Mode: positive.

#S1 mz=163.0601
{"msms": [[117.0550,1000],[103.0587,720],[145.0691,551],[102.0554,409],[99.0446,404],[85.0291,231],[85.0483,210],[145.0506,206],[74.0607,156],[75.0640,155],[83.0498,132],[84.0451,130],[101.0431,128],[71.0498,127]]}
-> Assigned ions: 117.0550 C5H9O3+, 99.0446 C5H7O2+, 85.0291 C4H5O2+. The ion is C6H11O5+. Elutes at 3.0 min.

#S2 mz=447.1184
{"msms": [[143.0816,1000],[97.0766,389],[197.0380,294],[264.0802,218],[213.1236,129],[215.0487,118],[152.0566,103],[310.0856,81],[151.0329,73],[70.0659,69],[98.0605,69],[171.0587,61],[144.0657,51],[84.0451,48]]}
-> Fragments: 264.0802 C12H14N3O2S+, 143.0816 C6H11N2O2+, 97.0766 C5H9N2+. Tentatively Cephamycin C, COC1(NC(=O)CCCC(N)C(=O)O)C(=O)N2C(C(=O)O)=C(COC(N)=O)CSC21 (C16H22N4O9S, [M+H]+). Estimated probability 0.68. Elutes at 3.0 min.
Ranked candidates for C16H22N4O9S [M+H]+: Cephamycin C, COC1(NC(=O)CCCC(N)C(=O)O)C(=O)N2C(C(=O)O)=C(COC(N)=O)CSC21, p=0.68; not listed, p=0.32

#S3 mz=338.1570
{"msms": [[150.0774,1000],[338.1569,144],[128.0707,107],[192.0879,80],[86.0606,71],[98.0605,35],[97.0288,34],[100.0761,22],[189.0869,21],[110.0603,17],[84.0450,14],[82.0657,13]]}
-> Fragments: 192.0879 C8H10N5O+, 128.0707 C6H10NO2+. Ion C13H20N7O4+, likely [M+H]+ of C13H19N7O4; structure open. Class: Purine nucleosides. Estimated probability 0.82. Elutes at 3.1 min.

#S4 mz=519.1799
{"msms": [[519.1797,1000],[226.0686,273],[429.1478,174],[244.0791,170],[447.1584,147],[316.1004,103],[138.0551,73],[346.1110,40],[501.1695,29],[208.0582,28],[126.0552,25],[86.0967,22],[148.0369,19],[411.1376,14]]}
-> Main product ions: 447.1584 C16H28N2NaO11+, 429.1478 C16H26N2NaO10+, 244.0791 C8H15NNaO6+, 226.0686 C8H13NNaO5+. Likely (NAG)(NAM)-None, CC(=O)NC1C(OC2C(CO)OC(O)C(NC(C)=O)C2OC(C)C(=O)O)OC(CO)C(O)C1O (C19H32N2O13, [M+Na]+). Estimated probability 0.75. Elutes at 3.1 min.
Ranked candidates for C19H32N2O13 [M+Na]+: (NAG)(NAM)-None, CC(=O)NC1C(OC2C(CO)OC(O)C(NC(C)=O)C2OC(C)C(=O)O)OC(CO)C(O)C1O, p=0.75; CC(=O)NC(C=O)C(OC(C)C(=O)O)C(OC1OC(CO)C(O)C(O)C1NC(C)=O)C(O)CO, p=0.10; beta-MurNAc-(1->4)-GlcpNAc, CC(=O)NC1C(O)OC(CO)C(OC2OC(CO)C(O)C(OC(C)C(=O)O)C2NC(C)=O)C1O, p=0.03; not listed, p=0.12

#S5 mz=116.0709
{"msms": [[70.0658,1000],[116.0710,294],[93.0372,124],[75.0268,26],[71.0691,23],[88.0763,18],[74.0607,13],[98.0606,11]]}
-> [M+H]+ of C5H9NO2; probably Proline, O=C(O)C1CCCN1 or a near isomer. Estimated probability 0.71. Elutes at 3.1 min.
Ranked candidates for C5H9NO2 [M+H]+: Proline, O=C(O)C1CCCN1, p=0.36; not listed, p=0.64

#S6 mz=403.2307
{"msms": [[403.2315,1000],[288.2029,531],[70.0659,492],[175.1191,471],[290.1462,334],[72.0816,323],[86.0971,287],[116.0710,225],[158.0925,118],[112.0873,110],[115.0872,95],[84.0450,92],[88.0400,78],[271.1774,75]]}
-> Fragments: 288.2029 C12H26N5O3+, 70.0659 C4H8N+. [M+H]+ of C16H30N6O6; a weak lead is Asp-Ile-Arg, CCC(C)C(NC(=O)C(N)CC(=O)O)C(=O)NC(CCCN=C(N)N)C(=O)O or something close to it. Class: Polypeptides. Estimated probability 0.52. Elutes at 3.1 min.

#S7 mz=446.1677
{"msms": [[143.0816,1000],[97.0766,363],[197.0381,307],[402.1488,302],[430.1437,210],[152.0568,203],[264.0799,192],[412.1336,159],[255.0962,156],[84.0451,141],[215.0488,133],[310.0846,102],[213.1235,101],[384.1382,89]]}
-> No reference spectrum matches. Formula candidates: C21H28N5O2S2+ 0.12. Small ions: 143.0816 C6H11N2O2+, 97.0766 C5H9N2+. Elutes at 3.2 min.

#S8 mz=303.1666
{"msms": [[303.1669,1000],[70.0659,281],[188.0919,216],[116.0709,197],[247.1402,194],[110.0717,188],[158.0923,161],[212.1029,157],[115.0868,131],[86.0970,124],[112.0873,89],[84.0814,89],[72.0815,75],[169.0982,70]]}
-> Peaks explained: 188.0919 C8H14NO4+, 70.0659 C4H8N+. Ion formula probably C12H23N4O5+. Estimated probability 0.55. Elutes at 3.2 min.
Ranked candidates for C12H22N4O5 [M+H]+: CCC(=O)OC(C)C(=O)NC(CCCNC(=N)N)C(=O)O (in silico), p=0.13; not listed, p=0.87

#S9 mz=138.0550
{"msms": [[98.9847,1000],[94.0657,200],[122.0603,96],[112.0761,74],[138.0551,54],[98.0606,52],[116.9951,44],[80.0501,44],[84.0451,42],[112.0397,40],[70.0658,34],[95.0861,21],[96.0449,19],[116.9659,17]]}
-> Main product ions: 94.0657 C6H8N+, 84.0451 C4H6NO+, 80.0501 C5H6N+. The ion is C7H8NO2+. Much of the strong signal is not assigned to this ion. Elutes at 3.2 min.

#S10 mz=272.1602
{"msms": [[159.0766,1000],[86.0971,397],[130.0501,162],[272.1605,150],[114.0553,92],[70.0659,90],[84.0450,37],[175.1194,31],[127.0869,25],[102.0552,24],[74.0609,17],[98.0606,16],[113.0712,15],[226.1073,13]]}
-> Ion C12H22N3O4+, likely [M+H]+ of C12H21N3O4; structure open. A better scan would help confirm this. Estimated probability 0.71. Elutes at 3.3 min.
Ranked candidates for C12H21N3O4 [M+H]+: Gly-Pro-Val, CC(C)C(NC(=O)C1CCCN1C(=O)CN)C(=O)O, p=0.41; not listed, p=0.59

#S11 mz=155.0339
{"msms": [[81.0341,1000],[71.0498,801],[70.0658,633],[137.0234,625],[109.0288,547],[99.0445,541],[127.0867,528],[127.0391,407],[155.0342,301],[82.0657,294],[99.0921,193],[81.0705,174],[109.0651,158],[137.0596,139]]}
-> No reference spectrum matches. Formula: undetermined. Neutral losses: H2O to 137.0234, CO to 127.0391, CH2O2 to 109.0288, C2H2O3 to 81.0341. Small ions: 109.0288 C6H5O2+, 99.0445 C5H7O2+, 81.0341 C5H5O+. Elutes at 3.3 min.

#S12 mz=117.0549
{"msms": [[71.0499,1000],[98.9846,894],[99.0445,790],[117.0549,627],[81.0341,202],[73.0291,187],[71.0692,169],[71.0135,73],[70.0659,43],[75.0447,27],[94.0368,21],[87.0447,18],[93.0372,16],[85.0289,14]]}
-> Fragments: 99.0445 C5H7O2+, 81.0341 C5H5O+, 73.0291 C3H5O2+, 71.0499 C4H7O+, 71.0135 C3H3O2+. Ion C5H9O3+, likely [M+H]+ of C5H8O3; structure open. Estimated probability 0.73. Elutes at 3.3 min.

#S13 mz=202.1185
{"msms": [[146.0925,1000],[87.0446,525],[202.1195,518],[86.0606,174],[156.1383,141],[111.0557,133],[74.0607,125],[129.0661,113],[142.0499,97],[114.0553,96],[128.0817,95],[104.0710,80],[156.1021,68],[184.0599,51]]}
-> Peaks explained: 146.0925 C5H12N3O2+, 87.0446 C4H7O2+, 86.0606 C4H8NO+. Ion C8H16N3O3+, likely [M+H]+ of C8H15N3O3; structure open. Estimated probability 0.82. Elutes at 3.3 min.

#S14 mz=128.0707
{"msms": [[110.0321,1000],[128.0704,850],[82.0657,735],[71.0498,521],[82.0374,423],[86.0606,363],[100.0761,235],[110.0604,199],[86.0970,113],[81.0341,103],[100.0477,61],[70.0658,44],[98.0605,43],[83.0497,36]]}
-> Fragment formulas: 110.0604 C6H8NO+, 100.0761 C5H10NO+, 86.0606 C4H8NO+, 82.0657 C5H8N+, 81.0341 C5H5O+, 71.0498 C4H7O+. The ion is C6H10NO2+. Estimated probability 0.99. Elutes at 3.4 min.

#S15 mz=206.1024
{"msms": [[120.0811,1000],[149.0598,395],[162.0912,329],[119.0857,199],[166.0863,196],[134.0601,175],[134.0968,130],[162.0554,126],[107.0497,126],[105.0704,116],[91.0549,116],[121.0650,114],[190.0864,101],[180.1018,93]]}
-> The ion is C8H16NO5+. A better scan would help confirm this. Elutes at 3.4 min.

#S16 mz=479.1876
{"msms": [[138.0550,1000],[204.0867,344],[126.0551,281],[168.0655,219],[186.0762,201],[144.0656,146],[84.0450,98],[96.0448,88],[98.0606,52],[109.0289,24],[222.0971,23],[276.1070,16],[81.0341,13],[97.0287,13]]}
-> Assigned ions: 204.0867 C8H14NO5+, 168.0655 C8H10NO3+, 138.0550 C7H8NO2+, 126.0551 C6H8NO2+. [M+H-H2O]+ of C19H32N2O13; probably (NAG)(NAM)-None, CC(=O)NC1C(OC2C(CO)OC(O)C(NC(C)=O)C2OC(C)C(=O)O)OC(CO)C(O)C1O or a near isomer. Class: Organooxygen compounds. Estimated probability 0.82. Elutes at 3.4 min.
Ranked candidates: (NAG)(NAM)-None, CC(=O)NC1C(OC2C(CO)OC(O)C(NC(C)=O)C2OC(C)C(=O)O)OC(CO)C(O)C1O as [M+H-H2O]+, p=0.26; (NAG)(anNAM)-None, CC(=O)NC1C(OC2C3COC(O3)C(NC(C)=O)C2OC(C)C(=O)O)OC(CO)C(O)C1O as [M+H]+, p=0.07; beta-MurNAc-(1->4)-GlcpNAc, CC(=O)NC1C(O)OC(CO)C(OC2OC(CO)C(O)C(OC(C)C(=O)O)C2NC(C)=O)C1O as [M+H-H2O]+, p=0.07; CC(=O)NC1C(OC(=O)C(C)OC2C(O)C(CO)OC(O)C2NC(C)=O)OC(CO)C(O)C1O as [M+H-H2O]+, p=0.03; not listed, p=0.57

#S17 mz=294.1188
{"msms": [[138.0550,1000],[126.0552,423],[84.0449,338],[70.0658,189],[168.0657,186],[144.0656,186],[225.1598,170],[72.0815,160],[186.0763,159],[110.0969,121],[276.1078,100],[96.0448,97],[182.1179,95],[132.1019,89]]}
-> Fragments: 138.0550 C7H8NO2+, 126.0552 C6H8NO2+, 84.0449 C4H6NO+. Tentatively N-Acetylmuramic Acid, CC(=O)NC1C(O)OC(CO)C(O)C1OC(C)C(=O)O (C11H19NO8, [M+H]+). Class: Organooxygen compounds. Estimated probability 0.62. Elutes at 3.4 min.
Ranked candidates for C11H19NO8 [M+H]+: N-Acetylmuramic Acid, CC(=O)NC1C(O)OC(CO)C(O)C1OC(C)C(=O)O, p=0.83; not listed, p=0.17

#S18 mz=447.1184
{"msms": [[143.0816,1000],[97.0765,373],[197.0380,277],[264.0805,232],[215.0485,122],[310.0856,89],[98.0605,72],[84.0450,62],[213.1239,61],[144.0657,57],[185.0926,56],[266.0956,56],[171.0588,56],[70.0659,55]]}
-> Tentatively Cephamycin C, COC1(NC(=O)CCCC(N)C(=O)O)C(=O)N2C(C(=O)O)=C(COC(N)=O)CSC21 (C16H22N4O9S, [M+H]+). Estimated probability 0.68. Elutes at 3.4 min.
Ranked candidates for C16H22N4O9S [M+H]+: Cephamycin C, COC1(NC(=O)CCCC(N)C(=O)O)C(=O)N2C(C(=O)O)=C(COC(N)=O)CSC21, p=0.68; not listed, p=0.32

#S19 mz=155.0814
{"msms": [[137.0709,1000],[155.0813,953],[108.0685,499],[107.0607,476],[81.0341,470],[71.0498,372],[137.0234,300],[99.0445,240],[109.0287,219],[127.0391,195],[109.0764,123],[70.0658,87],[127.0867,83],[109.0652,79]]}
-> Ion C7H11N2O2+, likely [M+H]+ of C7H10N2O2; structure open. A better scan would help confirm this. Estimated probability 0.88. Elutes at 3.4 min.
Ranked candidates for C7H10N2O2 [M+H]+: Cyclo-prolylglycine, O=C1NCC(=O)N2CCCC12, p=0.22; 3-propylidenepiperazine-2,5-dione, CCC=C1NC(=O)CNC1=O, p=0.06; 3-propan-2-ylidenepiperazine-2,5-dione, CC(C)=C1NC(=O)CNC1=O, p=0.03; not listed, p=0.69

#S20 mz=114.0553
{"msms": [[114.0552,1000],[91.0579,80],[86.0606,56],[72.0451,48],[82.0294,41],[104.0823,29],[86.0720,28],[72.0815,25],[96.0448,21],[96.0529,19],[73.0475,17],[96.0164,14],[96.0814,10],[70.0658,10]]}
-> The ion is C5H8NO2+. May be an in-source fragment. Elutes at 3.5 min.

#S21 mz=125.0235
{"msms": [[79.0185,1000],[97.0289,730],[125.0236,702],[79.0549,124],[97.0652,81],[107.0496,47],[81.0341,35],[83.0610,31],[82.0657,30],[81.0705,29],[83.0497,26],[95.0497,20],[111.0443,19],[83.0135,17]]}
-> Fragment formulas: 97.0289 C5H5O2+, 79.0185 C5H3O+. Ion C6H5O3+, likely [M+H]+ of C6H4O3; structure open. Estimated probability 0.73. Elutes at 3.5 min.
Ranked candidates for C6H4O3 [M+H]+: 2,5-Furandicarboxaldehyde, O=Cc1ccc(C=O)o1, p=0.12; 6-oxopyran-3-carbaldehyde, O=Cc1ccc(=O)oc1, p=0.04; 2-(5-oxofuran-2-ylidene)acetaldehyde, O=CC=C1C=CC(=O)O1, p=0.04; 7,8-dioxabicyclo[4.2.0]octa-1,3,5-trien-2-ol, Oc1cccc2ooc12, p=0.03; not listed, p=0.77

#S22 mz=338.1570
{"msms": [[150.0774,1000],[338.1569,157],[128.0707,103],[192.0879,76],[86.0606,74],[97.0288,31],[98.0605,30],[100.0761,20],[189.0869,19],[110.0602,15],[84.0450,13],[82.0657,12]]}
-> Assigned ions: 192.0879 C8H10N5O+, 128.0707 C6H10NO2+, 86.0606 C4H8NO+. Ion C13H20N7O4+, likely [M+H]+ of C13H19N7O4; structure open. Class: Purine nucleosides. Estimated probability 0.82. Elutes at 3.5 min.

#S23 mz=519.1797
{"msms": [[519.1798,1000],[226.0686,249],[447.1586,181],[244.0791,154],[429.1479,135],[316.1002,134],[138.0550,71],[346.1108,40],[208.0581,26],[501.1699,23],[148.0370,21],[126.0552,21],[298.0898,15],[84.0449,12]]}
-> Fragments: 447.1586 C16H28N2NaO11+, 226.0686 C8H13NNaO5+. Likely (NAG)(NAM)-None, CC(=O)NC1C(OC2C(CO)OC(O)C(NC(C)=O)C2OC(C)C(=O)O)OC(CO)C(O)C1O (C19H32N2O13, [M+Na]+). Class: Organooxygen compounds. Estimated probability 0.75. Elutes at 3.5 min.
Ranked candidates for C19H32N2O13 [M+Na]+: (NAG)(NAM)-None, CC(=O)NC1C(OC2C(CO)OC(O)C(NC(C)=O)C2OC(C)C(=O)O)OC(CO)C(O)C1O, p=0.75; CC(=O)NC(C=O)C(OC(C)C(=O)O)C(OC1OC(CO)C(O)C(O)C1NC(C)=O)C(O)CO, p=0.10; beta-MurNAc-(1->4)-GlcpNAc, CC(=O)NC1C(O)OC(CO)C(OC2OC(CO)C(O)C(OC(C)C(=O)O)C2NC(C)=O)C1O, p=0.03; not listed, p=0.12

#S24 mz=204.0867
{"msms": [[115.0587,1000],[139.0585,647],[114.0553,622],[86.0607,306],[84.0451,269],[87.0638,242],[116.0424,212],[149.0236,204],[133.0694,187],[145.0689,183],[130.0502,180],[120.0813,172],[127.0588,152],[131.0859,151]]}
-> The ion is C8H14NO5+. A better scan would help confirm this. Elutes at 3.5 min.

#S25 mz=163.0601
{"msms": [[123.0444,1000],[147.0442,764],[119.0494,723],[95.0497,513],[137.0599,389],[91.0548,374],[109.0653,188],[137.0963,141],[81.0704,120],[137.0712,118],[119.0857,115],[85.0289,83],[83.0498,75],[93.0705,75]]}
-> The ion is C6H11O5+. A better scan would help confirm this. Much of the strong signal is not assigned to this ion. Elutes at 3.5 min.

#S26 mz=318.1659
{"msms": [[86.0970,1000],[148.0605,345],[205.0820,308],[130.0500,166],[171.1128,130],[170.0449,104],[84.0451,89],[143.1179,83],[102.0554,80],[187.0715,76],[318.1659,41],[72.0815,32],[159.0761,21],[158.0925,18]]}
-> Assigned ions: 205.0820 C7H13N2O5+, 148.0605 C5H10NO4+, 130.0500 C5H8NO3+, 86.0970 C5H12N+. [M+H]+ of C13H23N3O6; a weak lead is Leu-Gly-Glu, CC(C)CC(N)C(=O)NCC(=O)NC(CCC(=O)O)C(=O)O or something close to it. Class: Polypeptides. Estimated probability 0.51. Elutes at 3.6 min.

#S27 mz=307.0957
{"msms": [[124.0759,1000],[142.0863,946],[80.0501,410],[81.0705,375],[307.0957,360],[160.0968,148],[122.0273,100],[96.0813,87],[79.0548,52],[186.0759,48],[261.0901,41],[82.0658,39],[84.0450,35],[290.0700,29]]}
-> Peaks explained: 142.0863 C7H12NO2+, 124.0759 C7H10NO+, 80.0501 C5H6N+. Ion C11H19N2O6S+, likely [M+H]+ of C11H18N2O6S; structure open. Class: Carboxylic acids and derivatives. Estimated probability 0.87. Elutes at 3.6 min.

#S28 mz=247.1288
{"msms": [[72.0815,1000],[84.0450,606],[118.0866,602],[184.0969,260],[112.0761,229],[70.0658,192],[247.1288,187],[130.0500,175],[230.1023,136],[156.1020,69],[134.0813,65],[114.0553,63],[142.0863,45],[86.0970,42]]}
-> Main product ions: 118.0866 C5H12NO2+, 84.0450 C4H6NO+, 72.0815 C4H10N+. Tentatively gamma-glutamylvaline, CC(C)C(NC(=O)CCC(N)C(=O)O)C(=O)O (C10H18N2O5, [M+H]+). Class: Carboxylic acids and derivatives. Estimated probability 0.60. Elutes at 3.6 min.
Ranked candidates for C10H18N2O5 [M+H]+: gamma-glutamylvaline, CC(C)C(NC(=O)CCC(N)C(=O)O)C(=O)O, p=0.60; 2-amino-5-[[(1S)-1-carboxybutyl]amino]-5-oxopentanoic acid, CCCC(NC(=O)CCC(N)C(=O)O)C(=O)O, p=0.04; not listed, p=0.36

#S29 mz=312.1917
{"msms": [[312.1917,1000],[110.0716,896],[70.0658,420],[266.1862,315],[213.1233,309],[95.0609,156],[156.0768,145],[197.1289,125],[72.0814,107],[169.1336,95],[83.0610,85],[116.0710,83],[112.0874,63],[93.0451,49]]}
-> Fragment formulas: 266.1862 C14H24N3O2+, 213.1233 C10H17N2O3+, 156.0768 C6H10N3O2+, 110.0716 C5H8N3+, 95.0609 C5H7N2+, 70.0658 C4H8N+. Ion C15H26N3O4+, likely [M+H]+ of C15H25N3O4; structure open. Class: Carboxylic acids and derivatives. Estimated probability 0.79. Elutes at 3.6 min.
Ranked candidates for C15H25N3O4 [M+H]+: O=C(CCCCCCCCO)NC(Cc1cnc[nH]1)C(=O)O (in silico), p=0.10; CCCCCCCC(O)C(=O)NC(Cc1cnc[nH]1)C(=O)O (in silico), p=0.07; CCCCCC1OC(O)CC1n1cnc(CC(N)C(=O)O)c1, p=0.04; not listed, p=0.79

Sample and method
Organism: Streptomyces clavuligerus
Instrument: Q Exactive
This injection: medium: SY; genotype: wild type; extract: PBS
Title: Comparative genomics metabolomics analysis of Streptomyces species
